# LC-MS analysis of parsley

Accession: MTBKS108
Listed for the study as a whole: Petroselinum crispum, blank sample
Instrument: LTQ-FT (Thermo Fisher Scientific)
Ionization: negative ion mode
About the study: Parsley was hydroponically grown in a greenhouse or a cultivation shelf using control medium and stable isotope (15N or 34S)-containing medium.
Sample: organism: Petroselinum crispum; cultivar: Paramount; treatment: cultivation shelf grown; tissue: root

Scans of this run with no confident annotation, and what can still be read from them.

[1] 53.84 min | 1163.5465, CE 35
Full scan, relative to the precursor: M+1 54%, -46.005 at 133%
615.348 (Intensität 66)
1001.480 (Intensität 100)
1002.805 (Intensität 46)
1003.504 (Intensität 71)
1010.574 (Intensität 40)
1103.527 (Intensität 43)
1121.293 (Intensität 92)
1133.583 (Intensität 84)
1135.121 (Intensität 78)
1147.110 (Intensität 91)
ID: Ion formula probably C55H87O26-. Another ion of the same compound would help confirm this. Some main peaks are unassigned, so the spectrum may be mixed.

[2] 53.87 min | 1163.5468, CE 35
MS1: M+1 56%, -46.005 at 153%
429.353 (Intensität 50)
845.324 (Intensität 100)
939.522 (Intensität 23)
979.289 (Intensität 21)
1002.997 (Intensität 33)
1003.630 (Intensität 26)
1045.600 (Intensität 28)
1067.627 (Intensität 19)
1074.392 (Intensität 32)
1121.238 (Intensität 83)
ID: Ion formula probably C55H87O26-. Another ion of the same compound would help confirm this. Some main peaks are unassigned, so the spectrum may be mixed.

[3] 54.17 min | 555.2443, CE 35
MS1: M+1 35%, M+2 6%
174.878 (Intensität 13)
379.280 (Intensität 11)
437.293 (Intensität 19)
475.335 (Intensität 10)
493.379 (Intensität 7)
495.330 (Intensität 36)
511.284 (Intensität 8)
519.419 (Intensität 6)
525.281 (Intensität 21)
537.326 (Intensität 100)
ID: Ion formula probably C27H39O12-. This scan alone may not settle the call. Some main peaks are unassigned, so the spectrum may be mixed.

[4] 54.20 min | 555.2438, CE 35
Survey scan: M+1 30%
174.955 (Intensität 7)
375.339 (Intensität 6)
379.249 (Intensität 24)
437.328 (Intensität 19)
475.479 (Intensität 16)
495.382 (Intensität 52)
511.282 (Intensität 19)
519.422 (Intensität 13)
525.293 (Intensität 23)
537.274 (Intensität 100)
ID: Ion formula probably C27H39O12-. Some main peaks are unassigned, so the spectrum may be mixed.

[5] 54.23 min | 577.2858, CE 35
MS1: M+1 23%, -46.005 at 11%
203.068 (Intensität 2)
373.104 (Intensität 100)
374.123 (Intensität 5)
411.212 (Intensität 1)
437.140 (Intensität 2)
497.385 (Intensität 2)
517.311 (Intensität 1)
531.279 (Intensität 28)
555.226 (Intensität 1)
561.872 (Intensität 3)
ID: Ion formula probably C27H45O13-. This scan alone may not settle the call. Some main peaks are unassigned, so the spectrum may be mixed.

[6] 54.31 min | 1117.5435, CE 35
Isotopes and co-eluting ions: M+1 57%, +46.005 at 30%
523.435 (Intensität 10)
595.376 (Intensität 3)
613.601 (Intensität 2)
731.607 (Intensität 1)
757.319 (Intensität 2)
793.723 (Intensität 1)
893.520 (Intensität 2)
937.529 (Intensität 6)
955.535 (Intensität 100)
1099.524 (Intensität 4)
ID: Ion formula probably C54H85O24-. This scan alone may not settle the call.

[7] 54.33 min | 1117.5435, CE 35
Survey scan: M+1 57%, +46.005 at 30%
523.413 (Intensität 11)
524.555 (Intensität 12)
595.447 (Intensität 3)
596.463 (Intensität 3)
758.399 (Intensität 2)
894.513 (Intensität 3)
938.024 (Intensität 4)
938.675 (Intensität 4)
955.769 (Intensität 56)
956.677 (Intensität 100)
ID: Ion formula probably C54H85O24-. Some main peaks are unassigned, so the spectrum may be mixed.

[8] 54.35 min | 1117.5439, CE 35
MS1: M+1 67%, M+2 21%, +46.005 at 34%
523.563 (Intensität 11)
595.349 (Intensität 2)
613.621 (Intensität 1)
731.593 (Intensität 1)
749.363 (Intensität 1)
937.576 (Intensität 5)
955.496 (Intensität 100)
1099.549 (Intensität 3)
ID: Ion formula probably C54H85O24-.

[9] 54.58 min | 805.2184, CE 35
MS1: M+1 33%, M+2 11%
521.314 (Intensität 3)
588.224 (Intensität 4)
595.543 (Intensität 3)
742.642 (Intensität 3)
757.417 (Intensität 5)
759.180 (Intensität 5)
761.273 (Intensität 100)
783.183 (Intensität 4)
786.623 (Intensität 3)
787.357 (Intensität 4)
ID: Ion formula probably C37H41O20-. This scan alone may not settle the call. Some main peaks are unassigned, so the spectrum may be mixed.

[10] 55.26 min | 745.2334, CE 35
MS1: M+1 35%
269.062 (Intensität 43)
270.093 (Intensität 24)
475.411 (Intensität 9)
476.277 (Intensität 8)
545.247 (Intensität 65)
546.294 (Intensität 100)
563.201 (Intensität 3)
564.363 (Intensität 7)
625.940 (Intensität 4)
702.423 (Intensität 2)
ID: Tentative formulas, best first: C30H42N4O16P- (score 0.10, explains 74%).

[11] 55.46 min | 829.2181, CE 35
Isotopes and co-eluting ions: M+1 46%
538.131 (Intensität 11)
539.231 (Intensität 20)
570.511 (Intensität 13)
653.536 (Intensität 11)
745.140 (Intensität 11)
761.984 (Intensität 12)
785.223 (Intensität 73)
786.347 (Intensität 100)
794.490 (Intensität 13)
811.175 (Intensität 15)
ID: Ion formula probably C39H41O20-. Some main peaks are unassigned, so the spectrum may be mixed.

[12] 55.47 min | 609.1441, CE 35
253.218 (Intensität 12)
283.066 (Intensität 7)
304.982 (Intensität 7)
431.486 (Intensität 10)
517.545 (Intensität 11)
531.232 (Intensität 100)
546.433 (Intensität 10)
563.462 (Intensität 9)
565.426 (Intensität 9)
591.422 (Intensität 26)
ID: Ion formula probably C27H29O16-. This scan alone may not settle the call. Some main peaks are unassigned, so the spectrum may be mixed. The spectrum may be mixed.

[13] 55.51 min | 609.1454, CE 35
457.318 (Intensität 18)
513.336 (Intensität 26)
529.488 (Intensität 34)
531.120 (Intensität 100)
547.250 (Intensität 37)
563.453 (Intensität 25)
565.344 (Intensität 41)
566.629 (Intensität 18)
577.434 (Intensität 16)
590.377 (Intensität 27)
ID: Ion formula probably C27H29O16-. Some main peaks are unassigned, so the spectrum may be mixed. The spectrum may be mixed.

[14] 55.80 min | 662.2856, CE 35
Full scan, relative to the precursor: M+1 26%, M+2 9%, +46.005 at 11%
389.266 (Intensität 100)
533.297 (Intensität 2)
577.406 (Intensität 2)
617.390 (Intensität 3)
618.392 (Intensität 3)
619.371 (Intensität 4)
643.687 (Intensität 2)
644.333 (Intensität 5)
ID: No confident match or formula.

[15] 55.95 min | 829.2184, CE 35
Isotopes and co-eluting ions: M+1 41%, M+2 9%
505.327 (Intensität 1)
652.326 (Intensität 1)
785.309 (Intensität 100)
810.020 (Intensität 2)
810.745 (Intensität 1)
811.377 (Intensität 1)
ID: Ion formula probably C39H41O20-. This scan alone may not settle the call. Some main peaks are unassigned, so the spectrum may be mixed.

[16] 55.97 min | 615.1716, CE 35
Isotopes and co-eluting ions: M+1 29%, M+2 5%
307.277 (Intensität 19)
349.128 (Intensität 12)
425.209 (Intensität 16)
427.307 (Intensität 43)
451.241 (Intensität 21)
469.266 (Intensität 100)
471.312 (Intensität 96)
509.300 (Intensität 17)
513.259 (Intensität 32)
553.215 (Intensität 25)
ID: Composition C30H31O14-; not identified further. This scan alone may not settle the call. Some main peaks are unassigned, so the spectrum may be mixed.

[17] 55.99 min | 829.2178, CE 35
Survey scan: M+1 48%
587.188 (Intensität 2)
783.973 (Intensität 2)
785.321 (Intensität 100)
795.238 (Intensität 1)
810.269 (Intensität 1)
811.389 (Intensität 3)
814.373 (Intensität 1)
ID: Ion formula probably C39H41O20-. This scan alone may not settle the call. Some main peaks are unassigned, so the spectrum may be mixed.

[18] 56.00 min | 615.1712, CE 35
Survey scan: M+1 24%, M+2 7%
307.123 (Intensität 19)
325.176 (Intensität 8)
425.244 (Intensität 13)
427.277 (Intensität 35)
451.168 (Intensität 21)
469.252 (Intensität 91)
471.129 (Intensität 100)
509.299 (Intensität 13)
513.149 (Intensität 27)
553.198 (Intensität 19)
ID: Composition C30H31O14-; not identified further. This scan alone may not settle the call. Some main peaks are unassigned, so the spectrum may be mixed.

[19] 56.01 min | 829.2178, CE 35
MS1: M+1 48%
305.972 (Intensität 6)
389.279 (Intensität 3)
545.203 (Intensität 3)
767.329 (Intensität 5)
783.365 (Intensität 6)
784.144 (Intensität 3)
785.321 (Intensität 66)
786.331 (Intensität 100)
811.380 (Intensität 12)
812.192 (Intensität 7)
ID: Ion formula probably C39H41O20-. This scan alone may not settle the call. Some main peaks are unassigned, so the spectrum may be mixed.

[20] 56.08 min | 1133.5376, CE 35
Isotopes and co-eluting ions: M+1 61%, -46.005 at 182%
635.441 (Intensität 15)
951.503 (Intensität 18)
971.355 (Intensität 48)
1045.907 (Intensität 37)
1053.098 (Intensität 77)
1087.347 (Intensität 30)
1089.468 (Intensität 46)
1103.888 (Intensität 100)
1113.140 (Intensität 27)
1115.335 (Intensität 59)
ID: Ion formula probably C54H85O25-. Some main peaks are unassigned, so the spectrum may be mixed.

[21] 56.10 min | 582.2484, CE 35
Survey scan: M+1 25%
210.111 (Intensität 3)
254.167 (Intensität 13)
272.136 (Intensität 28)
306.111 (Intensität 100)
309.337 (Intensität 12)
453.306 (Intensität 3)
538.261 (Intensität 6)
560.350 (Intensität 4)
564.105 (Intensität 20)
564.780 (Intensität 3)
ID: Tentative formulas, best first: C27H40N3O9S- (score 0.08, explains 56%).

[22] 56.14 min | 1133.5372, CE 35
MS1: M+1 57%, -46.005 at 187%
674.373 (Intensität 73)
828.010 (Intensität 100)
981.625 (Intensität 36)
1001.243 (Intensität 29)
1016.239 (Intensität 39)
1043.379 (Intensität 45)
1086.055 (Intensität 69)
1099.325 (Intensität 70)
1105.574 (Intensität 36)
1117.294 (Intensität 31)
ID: Ion formula probably C54H85O25-. Some main peaks are unassigned, so the spectrum may be mixed.

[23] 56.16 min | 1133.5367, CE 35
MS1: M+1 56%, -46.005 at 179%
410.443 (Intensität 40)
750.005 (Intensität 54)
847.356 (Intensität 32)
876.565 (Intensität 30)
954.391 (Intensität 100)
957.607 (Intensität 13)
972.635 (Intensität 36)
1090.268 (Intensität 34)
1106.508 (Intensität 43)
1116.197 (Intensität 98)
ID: Ion formula probably C54H85O25-. Some main peaks are unassigned, so the spectrum may be mixed.

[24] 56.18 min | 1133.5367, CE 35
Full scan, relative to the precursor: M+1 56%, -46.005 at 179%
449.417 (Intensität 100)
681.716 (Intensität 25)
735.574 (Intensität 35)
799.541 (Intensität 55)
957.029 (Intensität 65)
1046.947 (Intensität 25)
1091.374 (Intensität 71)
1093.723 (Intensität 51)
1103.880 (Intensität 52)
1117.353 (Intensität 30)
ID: Ion formula probably C54H85O25-. Some main peaks are unassigned, so the spectrum may be mixed.

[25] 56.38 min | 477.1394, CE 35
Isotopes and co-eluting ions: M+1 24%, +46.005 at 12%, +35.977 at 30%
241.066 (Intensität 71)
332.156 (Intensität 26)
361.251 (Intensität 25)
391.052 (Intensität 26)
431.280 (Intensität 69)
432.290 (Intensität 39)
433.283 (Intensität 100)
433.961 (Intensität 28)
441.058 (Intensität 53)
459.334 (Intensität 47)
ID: Ion formula probably C23H25O11-. Some main peaks are unassigned, so the spectrum may be mixed.

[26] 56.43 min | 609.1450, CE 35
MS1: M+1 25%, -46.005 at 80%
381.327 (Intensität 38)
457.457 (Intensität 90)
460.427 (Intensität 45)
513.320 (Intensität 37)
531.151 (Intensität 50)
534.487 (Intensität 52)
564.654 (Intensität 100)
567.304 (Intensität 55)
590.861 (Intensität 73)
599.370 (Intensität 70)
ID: Ion formula probably C27H29O16-. Some main peaks are unassigned, so the spectrum may be mixed.

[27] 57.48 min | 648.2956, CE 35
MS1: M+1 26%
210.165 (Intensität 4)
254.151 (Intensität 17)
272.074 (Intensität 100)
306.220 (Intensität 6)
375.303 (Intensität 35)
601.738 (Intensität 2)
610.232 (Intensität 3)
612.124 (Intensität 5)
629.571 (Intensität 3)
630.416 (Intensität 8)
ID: Tentative formulas, best first: C32H46N3O9S- (score 0.09, explains 54%).

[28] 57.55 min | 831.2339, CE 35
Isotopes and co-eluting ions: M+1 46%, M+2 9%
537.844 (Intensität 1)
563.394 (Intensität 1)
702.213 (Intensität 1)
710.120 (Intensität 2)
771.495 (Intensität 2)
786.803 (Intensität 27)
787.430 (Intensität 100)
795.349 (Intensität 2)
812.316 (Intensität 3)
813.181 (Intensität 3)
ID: Ion formula probably C39H43O20-. This scan alone may not settle the call. Some main peaks are unassigned, so the spectrum may be mixed.

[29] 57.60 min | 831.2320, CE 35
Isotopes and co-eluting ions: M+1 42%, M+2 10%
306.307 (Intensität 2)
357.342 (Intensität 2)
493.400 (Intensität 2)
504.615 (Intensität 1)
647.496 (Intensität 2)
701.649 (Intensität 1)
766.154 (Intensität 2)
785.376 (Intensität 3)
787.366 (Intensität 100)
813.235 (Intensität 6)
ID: Ion formula probably C39H43O20-. This scan alone may not settle the call. Some main peaks are unassigned, so the spectrum may be mixed.

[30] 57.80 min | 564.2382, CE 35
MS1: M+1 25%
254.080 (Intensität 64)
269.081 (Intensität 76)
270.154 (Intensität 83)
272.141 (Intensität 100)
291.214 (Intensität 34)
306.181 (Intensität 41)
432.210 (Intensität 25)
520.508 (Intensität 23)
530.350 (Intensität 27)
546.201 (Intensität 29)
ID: Tentative formulas, best first: C27H38N3O8S- (score 0.11, explains 66%).
